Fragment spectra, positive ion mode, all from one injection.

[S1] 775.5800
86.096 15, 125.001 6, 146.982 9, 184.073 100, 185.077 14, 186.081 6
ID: Peaks explained: 184.073 C5H15NO4P+, 86.096 C5H12N+. C45H80N2O6P+; most likely C45H79N2O6P as [M+H]+. No structure assigned. Retention 7.1 min.

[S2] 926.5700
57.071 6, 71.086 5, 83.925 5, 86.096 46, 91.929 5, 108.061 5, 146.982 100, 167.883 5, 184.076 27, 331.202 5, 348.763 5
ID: Best ion formula, uncertain: C47H86NNaO13P+. This ion alone may not settle the call. Retention 7.2 min.

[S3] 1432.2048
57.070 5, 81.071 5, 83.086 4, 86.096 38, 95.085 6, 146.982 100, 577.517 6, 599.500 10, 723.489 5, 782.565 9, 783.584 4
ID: No annotation. Retention 7.3 min.

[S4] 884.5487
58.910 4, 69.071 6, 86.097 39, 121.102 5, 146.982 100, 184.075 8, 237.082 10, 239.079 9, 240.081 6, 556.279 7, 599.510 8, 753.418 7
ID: No confident match or formula. Retention 7.4 min.

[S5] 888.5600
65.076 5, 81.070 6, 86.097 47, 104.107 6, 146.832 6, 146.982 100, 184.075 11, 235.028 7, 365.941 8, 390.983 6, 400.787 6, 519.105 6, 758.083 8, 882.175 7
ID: Unknown. Retention 7.5 min.

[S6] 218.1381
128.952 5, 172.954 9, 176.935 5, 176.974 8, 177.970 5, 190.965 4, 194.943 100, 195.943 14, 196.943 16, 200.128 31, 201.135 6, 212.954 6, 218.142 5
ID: Best ion formula, uncertain: C10H20NO4+. This spectrum alone may not be enough to confirm it. Much of the strong signal is not assigned to this ion. Retention 8.6 min.

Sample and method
Acquired on: Q Exactive
Preparation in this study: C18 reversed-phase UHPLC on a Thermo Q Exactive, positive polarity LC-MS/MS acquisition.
Method: C18 RP-UHPLC, positive mode, Q Exactive
Run type: standard
Study: ONR HumanStudy
